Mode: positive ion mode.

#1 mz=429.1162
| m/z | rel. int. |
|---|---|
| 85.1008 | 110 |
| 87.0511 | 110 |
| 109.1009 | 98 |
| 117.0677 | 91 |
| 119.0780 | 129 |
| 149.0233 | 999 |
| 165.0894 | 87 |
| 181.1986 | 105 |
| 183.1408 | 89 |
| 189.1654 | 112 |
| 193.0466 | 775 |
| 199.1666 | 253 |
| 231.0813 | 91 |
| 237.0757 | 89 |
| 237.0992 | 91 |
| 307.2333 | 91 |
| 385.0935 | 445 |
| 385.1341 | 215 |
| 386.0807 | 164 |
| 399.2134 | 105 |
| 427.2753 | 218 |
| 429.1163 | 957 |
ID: Ion formula probably C22H21O9+. This scan alone may not settle the call. RT = 223 s

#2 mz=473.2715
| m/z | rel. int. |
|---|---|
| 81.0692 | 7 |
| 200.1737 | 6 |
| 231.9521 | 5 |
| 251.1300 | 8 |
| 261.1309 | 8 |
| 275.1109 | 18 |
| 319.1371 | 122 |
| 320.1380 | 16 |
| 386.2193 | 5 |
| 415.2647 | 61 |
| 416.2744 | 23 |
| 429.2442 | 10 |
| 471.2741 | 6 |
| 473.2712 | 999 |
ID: [M+Na]+ of C22H42O9; best candidate, uncertain: CCCCCCCCCC(=O)OCCOCCOCCOCCOCCOCC(=O)O. Confidence 0.66. RT = 235 s.
Candidates for C22H42O9 [M+Na]+, with the chance of each: CCCCCCCCCC(=O)OCCOCCOCCOCCOCCOCC(=O)O (0.66) | other (0.34)
Assigned peaks: 81.0692 = C6H9+ | 261.1309 = C10H22NaO6+ | 415.2647 = C20H40NaO7+ | 429.2442 = C20H38NaO8+ | 473.2712 = C22H42NaO9+ precursor

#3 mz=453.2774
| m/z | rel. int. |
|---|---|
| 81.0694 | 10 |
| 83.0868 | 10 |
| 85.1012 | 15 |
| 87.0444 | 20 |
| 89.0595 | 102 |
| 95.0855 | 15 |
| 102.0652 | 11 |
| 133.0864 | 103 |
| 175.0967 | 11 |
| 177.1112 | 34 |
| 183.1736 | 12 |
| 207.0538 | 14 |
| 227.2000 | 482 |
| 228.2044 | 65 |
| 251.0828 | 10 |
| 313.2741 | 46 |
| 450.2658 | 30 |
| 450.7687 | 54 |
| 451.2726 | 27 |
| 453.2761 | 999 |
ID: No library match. No formula scored well. Fragments with one fitting formula: 133.0864 C6H13O3+, 89.0595 C4H9O2+. RT = 256 s

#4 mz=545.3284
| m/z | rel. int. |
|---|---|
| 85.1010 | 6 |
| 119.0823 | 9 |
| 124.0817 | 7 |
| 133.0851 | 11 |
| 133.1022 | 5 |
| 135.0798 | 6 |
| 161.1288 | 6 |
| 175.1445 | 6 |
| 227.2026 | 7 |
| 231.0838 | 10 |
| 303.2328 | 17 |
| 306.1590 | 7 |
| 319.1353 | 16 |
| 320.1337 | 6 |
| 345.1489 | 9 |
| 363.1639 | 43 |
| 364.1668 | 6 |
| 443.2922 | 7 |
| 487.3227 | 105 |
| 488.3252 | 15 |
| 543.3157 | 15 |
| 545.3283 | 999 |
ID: [M+Na]+ of C26H50O10; a weak lead is CCCCCCCCCCCC(=O)OCCOCCOCCOCCOCCOCCOCC(=O)O or something close to it. Confidence 0.63. RT = 271 s.
Candidates for C26H50O10 [M+Na]+, with the chance of each: CCCCCCCCCCCC(=O)OCCOCCOCCOCCOCCOCCOCC(=O)O (0.63) | polysorbate 20, CCCCCCCCCCCC(=O)OCCOCC(OCCO)C1OCC(OCCO)C1OCCO (0.04) | other (0.33)
Assigned peaks: 85.1010 = C6H13+ | 133.0851 = C6H13O3+ | 135.0798 = C9H11O+ | 231.0838 = C8H16NaO6+ | 319.1353 = C12H24NaO8+ | 363.1639 = C16H27O9+ | 545.3283 = C26H50NaO10+ precursor

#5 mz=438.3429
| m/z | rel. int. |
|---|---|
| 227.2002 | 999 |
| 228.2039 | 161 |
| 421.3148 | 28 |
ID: [M+NH4]+ of C22H44O7; probably CCCCCCCCCCCC(=O)OCCOCCOCCOCCOCCO or a near isomer. Likely class: Fatty Acyls. Confidence 0.75. RT = 273 s.
Candidates for C22H44O7 [M+NH4]+, with the chance of each: CCCCCCCCCCCC(=O)OCCOCCOCCOCCOCCO (0.75) | other (0.25)
Assigned peaks: 227.2002 = C14H27O2+

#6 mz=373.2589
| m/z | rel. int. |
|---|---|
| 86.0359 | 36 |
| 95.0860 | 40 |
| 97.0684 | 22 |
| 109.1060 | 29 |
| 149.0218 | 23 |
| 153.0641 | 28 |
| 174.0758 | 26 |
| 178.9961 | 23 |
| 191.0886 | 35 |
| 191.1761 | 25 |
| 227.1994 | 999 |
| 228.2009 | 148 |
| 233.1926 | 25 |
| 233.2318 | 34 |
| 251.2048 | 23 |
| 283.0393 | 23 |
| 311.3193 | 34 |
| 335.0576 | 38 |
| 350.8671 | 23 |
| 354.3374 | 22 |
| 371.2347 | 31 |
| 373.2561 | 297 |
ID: Ion formula probably C20H37O6+. Confidence 0.55. RT = 278 s.
Candidates for C20H36O6 [M+H]+, with the chance of each: 6-(2-dodecanoyloxyethoxy)-6-oxohexanoic acid, CCCCCCCCCCCC(=O)OCCOC(=O)CCCCC(=O)O (0.35) | C=CC(=O)OCC(O)COCCOC(=O)C(C)(CC(C)(C)CC)C(C)C (0.06) | other (0.59)
Assigned peaks: 95.0860 = C7H11+ | 227.1994 = C14H27O2+ | 373.2561 = C20H37O6+ precursor

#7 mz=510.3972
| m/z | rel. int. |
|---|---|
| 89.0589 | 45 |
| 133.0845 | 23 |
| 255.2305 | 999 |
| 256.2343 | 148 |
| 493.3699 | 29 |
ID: [M+NH4]+ of C26H52O8; a weak lead is CCCCCCCCCCCCCC(=O)OCCOCCOCCOCCOCCOCCO or something close to it. Likely class: Fatty Acyls. Confidence 0.59. RT = 312 s.
Candidates for C26H52O8 [M+NH4]+, with the chance of each: CCCCCCCCCCCCCC(=O)OCCOCCOCCOCCOCCOCCO (0.59) | other (0.41)
Assigned peaks: 89.0589 = C4H9O2+ | 255.2305 = C16H31O2+

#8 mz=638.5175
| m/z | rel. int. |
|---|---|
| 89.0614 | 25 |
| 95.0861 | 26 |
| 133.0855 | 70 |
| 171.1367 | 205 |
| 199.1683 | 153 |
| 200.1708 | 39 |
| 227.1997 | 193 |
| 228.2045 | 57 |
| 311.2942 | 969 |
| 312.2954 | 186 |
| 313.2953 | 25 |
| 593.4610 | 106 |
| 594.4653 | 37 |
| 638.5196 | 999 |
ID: [M+NH4]+ of C34H68O9; probably CCCCCCCCCCCCCCCCCC(=O)OCCOCCOCCOCCOCCOCCOCCOCC or a near isomer. Confidence 0.72. RT = 387 s.
Candidates for C34H68O9 [M+NH4]+, with the chance of each: CCCCCCCCCCCCCCCCCC(=O)OCCOCCOCCOCCOCCOCCOCCOCC (0.72) | other (0.28)
Assigned peaks: 171.1367 = C10H19O2+ | 199.1683 = C12H23O2+ | 227.1997 = C14H27O2+ | 311.2942 = C20H39O2+ | 593.4610 = C32H65O9+ | 638.5196 = C34H72NO9+ precursor

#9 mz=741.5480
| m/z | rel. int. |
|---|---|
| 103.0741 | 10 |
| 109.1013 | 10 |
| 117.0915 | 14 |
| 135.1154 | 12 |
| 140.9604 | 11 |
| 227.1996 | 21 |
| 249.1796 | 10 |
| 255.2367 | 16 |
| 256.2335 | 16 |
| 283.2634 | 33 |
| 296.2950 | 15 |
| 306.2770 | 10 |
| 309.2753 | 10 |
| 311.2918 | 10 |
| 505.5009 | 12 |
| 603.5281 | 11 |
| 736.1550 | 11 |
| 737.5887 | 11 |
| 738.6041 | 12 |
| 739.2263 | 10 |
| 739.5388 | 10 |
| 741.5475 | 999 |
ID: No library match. No formula scored well. Fragments with one fitting formula: 117.0915 C6H13O2+, 109.1013 C8H13+. RT = 490 s

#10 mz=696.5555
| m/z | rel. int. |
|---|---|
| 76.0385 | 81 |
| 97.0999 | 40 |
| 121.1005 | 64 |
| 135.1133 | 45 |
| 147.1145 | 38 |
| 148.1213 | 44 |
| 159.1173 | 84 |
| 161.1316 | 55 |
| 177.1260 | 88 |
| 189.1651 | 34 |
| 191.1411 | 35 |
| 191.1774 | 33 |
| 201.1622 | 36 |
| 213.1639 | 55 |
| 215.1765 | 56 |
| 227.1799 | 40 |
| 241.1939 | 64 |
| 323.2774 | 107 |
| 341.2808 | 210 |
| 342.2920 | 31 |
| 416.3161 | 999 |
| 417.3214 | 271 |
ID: [M+H]+ of C44H73NO5; probably CCCCCC=CCC=CCCCCCCCC(=O)OC1CCC2(C)C(CCC3C2CCC2(C)C(C(C)CCC(=O)NCC(=O)O)CCC32)C1 or a near isomer. Likely class: Steroids and steroid derivatives. Confidence 0.71. RT = 528 s.
Candidates for C44H73NO5 [M+H]+, with the chance of each: CCCCCC=CCC=CCCCCCCCC(=O)OC1CCC2(C)C(CCC3C2CCC2(C)C(C(C)CCC(=O)NCC(=O)O)CCC32)C1 (0.71) | other (0.29)
Assigned peaks: 76.0385 = C2H6NO2+ | 121.1005 = C9H13+ | 159.1173 = C12H15+ | 161.1316 = C12H17+ | 177.1260 = C12H17O+ | 213.1639 = C16H21+ | 241.1939 = C18H25+ | 416.3161 = C26H42NO3+

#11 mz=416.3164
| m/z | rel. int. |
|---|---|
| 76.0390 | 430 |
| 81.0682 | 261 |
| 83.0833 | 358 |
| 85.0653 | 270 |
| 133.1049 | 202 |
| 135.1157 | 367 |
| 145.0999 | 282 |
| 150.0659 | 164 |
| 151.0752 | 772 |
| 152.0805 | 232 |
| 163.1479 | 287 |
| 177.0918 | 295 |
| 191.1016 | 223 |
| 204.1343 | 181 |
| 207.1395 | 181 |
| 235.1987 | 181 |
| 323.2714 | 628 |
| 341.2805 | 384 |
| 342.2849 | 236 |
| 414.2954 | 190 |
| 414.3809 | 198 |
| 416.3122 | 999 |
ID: [M+H-H2O]+ of C26H43NO4; a weak lead is Glycolithocholic acid, CC(CCC(=O)NCC(=O)O)C1CCC2C3CCC4CC(O)CCC4(C)C3CCC12C or something close to it. RT = 528 s

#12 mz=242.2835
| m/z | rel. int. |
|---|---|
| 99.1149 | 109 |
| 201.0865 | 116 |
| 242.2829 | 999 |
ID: Ion formula probably C16H36N+. This scan alone may not settle the call. RT = 599 s

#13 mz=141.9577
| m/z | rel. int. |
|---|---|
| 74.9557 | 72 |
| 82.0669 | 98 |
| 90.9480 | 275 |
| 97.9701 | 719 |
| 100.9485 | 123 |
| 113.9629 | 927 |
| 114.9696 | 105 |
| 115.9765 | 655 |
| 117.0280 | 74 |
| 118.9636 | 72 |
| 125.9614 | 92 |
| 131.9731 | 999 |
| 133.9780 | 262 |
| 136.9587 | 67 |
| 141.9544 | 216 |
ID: Reads as inorganic or metal-containing ion. Confidence 0.80. RT = 635 s

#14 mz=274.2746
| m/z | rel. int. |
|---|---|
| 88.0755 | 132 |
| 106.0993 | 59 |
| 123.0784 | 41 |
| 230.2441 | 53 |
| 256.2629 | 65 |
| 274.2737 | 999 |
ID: [M+H]+ of C16H35NO2; a weak lead is Lauryldiethanolamine, CCCCCCCCCCCCN(CCO)CCO or something close to it. Confidence 0.52. RT = 700 s.
Candidates, with the chance of each: Lauryldiethanolamine, CCCCCCCCCCCCN(CCO)CCO as [M+H]+ (0.48) | Palmitic acid, CCCCCCCCCCCCCCCC(=O)O as [M+NH4]+ (0.08) | other (0.44)
Assigned peaks: 88.0755 = C4H10NO+ | 256.2629 = C16H34NO+ | 274.2737 = C16H36NO2+ precursor

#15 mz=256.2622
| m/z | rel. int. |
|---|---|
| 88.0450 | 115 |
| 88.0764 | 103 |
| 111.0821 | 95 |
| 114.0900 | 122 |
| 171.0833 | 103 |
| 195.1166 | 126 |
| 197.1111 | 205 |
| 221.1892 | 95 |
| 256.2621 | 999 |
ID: Ion formula probably C16H34NO+. This scan alone may not settle the call. RT = 721 s

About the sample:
Organism or sample type: Homo sapiens
Instrument: maXis
Study design: Fecal swab extracts from American Gut participants were profiled by untargeted LC-MS/MS. The design compares people who eat more than 30 types of plants per week with those who eat fewer than 10.
This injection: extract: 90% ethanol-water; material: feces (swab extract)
Dataset: AMG Veg 500 09222016
Repository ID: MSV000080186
